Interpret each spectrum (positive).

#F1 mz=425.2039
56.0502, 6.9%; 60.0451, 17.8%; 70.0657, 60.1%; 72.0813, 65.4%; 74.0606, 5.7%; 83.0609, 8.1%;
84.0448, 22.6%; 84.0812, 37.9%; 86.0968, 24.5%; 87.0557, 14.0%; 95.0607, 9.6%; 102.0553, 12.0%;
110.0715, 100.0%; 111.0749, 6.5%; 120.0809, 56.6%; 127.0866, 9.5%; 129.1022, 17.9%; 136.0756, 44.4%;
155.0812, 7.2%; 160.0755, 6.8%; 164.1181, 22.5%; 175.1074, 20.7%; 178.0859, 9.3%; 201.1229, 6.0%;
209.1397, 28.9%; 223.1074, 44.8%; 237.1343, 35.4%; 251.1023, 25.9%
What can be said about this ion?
C19H29N4O7+; most likely C19H28N4O7 as [M+H]+. No structure assigned. Class: Polypeptides. This scan alone may not settle the call. Confidence 0.88. RT 75 s.
Candidates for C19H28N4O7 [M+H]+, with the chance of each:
  16% CC(C)C(NC(=O)C(Cc1ccc(O)cc1)NC(=O)C(N)CO)C(=O)NCC(=O)O (in silico)
  84% other

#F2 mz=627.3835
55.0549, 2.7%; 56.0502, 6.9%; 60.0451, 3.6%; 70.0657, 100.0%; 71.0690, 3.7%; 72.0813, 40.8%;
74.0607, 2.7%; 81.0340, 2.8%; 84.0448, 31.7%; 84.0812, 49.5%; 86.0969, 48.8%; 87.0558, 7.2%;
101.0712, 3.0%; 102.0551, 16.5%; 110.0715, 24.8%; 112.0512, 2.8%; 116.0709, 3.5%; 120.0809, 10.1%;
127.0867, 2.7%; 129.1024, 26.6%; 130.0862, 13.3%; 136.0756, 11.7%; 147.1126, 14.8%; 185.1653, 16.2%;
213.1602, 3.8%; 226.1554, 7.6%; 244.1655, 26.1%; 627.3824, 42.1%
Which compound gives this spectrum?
Tentative composition C28H51N8O8+. Confidence 0.80. RT 72 s.

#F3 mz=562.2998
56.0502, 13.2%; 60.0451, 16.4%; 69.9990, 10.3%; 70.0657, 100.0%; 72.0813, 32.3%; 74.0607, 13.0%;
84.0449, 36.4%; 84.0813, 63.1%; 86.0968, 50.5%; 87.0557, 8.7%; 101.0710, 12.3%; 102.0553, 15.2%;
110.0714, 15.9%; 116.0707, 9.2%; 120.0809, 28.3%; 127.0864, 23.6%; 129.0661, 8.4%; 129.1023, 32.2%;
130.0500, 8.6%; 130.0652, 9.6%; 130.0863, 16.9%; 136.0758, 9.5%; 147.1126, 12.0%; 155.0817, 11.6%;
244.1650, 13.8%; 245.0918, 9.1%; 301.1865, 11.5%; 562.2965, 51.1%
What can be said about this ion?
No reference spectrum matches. No formula scored well. Fragments with one fitting formula: 86.0968 C5H12N+, 84.0813 C5H10N+, 70.0657 C4H8N+. RT 92 s.

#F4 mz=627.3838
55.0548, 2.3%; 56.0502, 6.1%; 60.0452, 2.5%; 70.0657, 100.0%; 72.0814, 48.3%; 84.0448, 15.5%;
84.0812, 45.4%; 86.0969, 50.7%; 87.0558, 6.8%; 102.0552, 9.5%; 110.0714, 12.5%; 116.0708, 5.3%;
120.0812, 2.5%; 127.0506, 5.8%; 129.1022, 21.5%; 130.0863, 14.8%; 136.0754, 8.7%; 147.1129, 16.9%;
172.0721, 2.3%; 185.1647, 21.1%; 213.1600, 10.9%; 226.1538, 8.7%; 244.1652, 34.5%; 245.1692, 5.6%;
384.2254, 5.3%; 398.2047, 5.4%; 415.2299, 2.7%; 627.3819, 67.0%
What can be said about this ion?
C28H51N8O8+; most likely C28H50N8O8 as [M+H]+. No structure assigned. Confidence 0.79. RT 94 s.

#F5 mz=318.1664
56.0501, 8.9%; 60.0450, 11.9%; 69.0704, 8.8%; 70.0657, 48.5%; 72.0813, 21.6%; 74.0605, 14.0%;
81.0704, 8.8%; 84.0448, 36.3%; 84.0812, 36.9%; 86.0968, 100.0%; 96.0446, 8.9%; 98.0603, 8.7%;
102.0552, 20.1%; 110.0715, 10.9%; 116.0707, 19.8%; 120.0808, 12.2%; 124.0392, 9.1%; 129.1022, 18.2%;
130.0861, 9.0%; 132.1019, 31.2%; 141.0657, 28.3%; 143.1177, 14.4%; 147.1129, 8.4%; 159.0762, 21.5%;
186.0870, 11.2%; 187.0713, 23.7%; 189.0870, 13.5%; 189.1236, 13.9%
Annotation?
C13H24N3O6+; most likely C13H23N3O6 as [M+H]+. No structure assigned. Confidence 0.89. RT 78 s.

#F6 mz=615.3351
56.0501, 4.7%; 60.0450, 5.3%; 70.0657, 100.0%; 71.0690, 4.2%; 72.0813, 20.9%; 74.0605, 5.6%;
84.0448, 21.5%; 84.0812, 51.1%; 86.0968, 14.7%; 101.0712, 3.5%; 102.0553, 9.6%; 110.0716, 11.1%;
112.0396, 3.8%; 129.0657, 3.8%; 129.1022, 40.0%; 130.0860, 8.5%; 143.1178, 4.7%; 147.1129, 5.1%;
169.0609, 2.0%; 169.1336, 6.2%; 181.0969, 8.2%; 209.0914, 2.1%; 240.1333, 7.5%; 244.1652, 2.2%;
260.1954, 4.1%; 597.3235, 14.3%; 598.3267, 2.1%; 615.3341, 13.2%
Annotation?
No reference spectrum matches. Tentative formulas, best first: C27H47N6O10+, score 0.23. Losses from the precursor: H2O to 597.3235. Fragments with one fitting formula: 84.0812 C5H10N+, 84.0448 C4H6NO+, 70.0657 C4H8N+. RT 83 s.

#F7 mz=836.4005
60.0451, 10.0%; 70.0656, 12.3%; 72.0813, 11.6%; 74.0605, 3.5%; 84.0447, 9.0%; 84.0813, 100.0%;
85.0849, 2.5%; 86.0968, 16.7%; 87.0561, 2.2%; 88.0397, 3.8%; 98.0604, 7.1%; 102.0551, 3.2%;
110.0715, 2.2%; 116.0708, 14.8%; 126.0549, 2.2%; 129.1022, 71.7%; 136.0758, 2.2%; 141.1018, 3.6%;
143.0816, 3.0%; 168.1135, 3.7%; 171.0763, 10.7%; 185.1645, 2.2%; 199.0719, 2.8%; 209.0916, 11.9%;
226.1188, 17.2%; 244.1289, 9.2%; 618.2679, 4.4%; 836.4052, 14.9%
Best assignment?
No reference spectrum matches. No formula scored well. Fragments with one fitting formula: 116.0708 C5H10NO2+, 86.0968 C5H12N+, 84.0813 C5H10N+. RT 93 s.

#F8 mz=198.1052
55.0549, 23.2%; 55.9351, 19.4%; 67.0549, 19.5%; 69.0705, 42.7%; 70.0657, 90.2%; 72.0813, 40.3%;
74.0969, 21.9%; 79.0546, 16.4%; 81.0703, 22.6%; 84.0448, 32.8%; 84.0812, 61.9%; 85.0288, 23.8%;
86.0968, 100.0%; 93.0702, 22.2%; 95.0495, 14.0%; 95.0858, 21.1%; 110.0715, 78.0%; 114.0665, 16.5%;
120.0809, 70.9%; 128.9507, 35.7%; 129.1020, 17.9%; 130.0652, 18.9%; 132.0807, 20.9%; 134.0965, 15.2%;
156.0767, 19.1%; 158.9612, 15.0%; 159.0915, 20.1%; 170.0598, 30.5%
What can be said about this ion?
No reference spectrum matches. No formula scored well. Fragments with one fitting formula: 110.0715 C5H8N3+, 86.0968 C5H12N+, 70.0657 C4H8N+. RT 72 s.

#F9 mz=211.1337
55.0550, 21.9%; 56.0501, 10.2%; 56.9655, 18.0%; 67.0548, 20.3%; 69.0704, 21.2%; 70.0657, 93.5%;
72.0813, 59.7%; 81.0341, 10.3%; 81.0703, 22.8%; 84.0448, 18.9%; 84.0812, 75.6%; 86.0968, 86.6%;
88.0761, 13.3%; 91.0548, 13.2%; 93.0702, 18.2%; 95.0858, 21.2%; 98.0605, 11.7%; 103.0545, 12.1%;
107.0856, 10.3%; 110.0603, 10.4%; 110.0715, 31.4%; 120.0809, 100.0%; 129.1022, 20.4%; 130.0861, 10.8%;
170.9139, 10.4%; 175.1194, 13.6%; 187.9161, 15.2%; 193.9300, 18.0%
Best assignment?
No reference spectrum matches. No formula scored well. Fragments with one fitting formula: 86.0968 C5H12N+, 81.0703 C6H9+, 72.0813 C4H10N+. RT 83 s.

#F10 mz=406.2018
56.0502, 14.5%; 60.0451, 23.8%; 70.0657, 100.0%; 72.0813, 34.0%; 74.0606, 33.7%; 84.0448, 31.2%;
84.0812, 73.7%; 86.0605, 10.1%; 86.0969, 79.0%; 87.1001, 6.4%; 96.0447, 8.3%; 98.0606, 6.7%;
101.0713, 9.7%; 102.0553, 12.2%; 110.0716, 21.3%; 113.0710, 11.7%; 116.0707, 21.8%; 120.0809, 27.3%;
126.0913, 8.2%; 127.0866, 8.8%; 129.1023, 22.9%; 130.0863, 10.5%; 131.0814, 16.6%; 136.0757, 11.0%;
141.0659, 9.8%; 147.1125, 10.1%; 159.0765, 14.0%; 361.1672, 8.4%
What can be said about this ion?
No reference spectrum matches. Tentative formulas, best first: C17H32N3O6S+, score 0.09. Fragments with one fitting formula: 86.0969 C5H12N+, 84.0812 C5H10N+, 70.0657 C4H8N+. RT 60 s.

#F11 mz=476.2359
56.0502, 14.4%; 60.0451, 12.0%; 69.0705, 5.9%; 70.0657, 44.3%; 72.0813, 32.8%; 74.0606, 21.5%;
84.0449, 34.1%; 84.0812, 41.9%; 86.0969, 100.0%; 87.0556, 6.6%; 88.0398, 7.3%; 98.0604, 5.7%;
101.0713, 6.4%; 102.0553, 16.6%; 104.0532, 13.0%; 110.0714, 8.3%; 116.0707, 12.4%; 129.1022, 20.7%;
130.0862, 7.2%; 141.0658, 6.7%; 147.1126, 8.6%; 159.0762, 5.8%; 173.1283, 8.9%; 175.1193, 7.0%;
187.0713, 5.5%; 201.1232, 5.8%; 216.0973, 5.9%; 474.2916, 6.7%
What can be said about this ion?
C19H34N5O9+; most likely C19H33N5O9 as [M+H]+. No structure assigned. Confidence 0.87. RT 67 s.

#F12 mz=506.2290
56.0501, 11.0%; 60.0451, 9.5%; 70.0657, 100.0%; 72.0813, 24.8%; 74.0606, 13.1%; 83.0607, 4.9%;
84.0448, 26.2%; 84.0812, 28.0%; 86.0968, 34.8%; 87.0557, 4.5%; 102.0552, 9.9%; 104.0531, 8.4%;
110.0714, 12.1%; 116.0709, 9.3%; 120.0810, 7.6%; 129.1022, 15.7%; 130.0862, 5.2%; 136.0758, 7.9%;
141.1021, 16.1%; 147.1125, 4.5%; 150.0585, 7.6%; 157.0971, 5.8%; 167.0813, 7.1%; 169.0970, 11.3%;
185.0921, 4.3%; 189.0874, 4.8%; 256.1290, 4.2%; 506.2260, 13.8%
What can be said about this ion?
Tentative composition C20H36N5O8S+. Confidence 0.53. RT 81 s.
Candidates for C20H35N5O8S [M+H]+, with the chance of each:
  10% CSCCC(NC(=O)C(NC(=O)C(CO)NC(=O)C1CCCN1C(=O)C(C)N)C(C)O)C(=O)O (in silico)
  90% other

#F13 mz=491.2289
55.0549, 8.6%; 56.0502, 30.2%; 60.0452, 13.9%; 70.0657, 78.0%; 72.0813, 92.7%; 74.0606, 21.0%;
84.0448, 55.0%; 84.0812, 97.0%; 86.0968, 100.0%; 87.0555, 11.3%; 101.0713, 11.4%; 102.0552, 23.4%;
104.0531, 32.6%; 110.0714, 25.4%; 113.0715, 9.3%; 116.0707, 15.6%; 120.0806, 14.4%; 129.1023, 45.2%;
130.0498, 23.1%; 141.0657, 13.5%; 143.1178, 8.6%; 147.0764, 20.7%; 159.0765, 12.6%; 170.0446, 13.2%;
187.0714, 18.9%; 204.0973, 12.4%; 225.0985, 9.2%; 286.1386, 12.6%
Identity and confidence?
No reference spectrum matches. Tentative formulas, best first: C27H31N4O5+, score 0.09. Fragments with one fitting formula: 86.0968 C5H12N+, 84.0812 C5H10N+, 72.0813 C4H10N+. RT 62 s.

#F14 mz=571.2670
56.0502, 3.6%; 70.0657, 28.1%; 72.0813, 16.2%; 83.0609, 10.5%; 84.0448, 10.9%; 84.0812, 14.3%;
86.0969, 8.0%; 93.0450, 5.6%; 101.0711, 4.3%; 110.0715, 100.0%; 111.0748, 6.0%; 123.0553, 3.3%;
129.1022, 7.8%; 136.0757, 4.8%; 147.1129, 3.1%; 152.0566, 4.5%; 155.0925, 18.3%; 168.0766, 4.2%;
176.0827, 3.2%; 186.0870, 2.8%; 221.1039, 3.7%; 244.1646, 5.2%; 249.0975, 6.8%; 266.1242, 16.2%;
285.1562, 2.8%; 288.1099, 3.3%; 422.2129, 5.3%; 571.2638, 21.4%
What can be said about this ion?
[M+H]+ of C23H38N8O7S; a weak lead is CSCCC(NC(=O)C(NC(=O)CNC(=O)C(CCC(N)=O)NC(=O)C(N)Cc1cnc[nH]1)C(C)C)C(=O)O or something close to it. Class: Polypeptides. Confidence 0.62. RT 69 s.
Candidates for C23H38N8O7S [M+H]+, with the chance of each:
  62% CSCCC(NC(=O)C(NC(=O)CNC(=O)C(CCC(N)=O)NC(=O)C(N)Cc1cnc[nH]1)C(C)C)C(=O)O
  38% other

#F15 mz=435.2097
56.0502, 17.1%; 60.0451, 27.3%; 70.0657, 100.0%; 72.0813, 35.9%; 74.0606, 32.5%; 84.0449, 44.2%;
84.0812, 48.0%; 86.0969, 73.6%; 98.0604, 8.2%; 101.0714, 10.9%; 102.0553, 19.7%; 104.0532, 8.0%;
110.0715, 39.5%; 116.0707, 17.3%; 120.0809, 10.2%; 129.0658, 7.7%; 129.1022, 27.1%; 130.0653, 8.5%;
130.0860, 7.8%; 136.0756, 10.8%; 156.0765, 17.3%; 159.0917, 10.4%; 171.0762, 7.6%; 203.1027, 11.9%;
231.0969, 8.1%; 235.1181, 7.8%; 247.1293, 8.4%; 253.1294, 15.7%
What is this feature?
C17H31N4O9+; most likely C17H30N4O9 as [M+H]+. No structure assigned. Class: Polypeptides. Confidence 0.85. RT 81 s.

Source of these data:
Organism or sample type: Mus musculus
Mass spectrometer: Q Exactive Plus
Time: 10 days of treatment
Material: large intestine tissue
Treatment: benznidazole
Health: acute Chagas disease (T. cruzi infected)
Intestine segment position: B
Title: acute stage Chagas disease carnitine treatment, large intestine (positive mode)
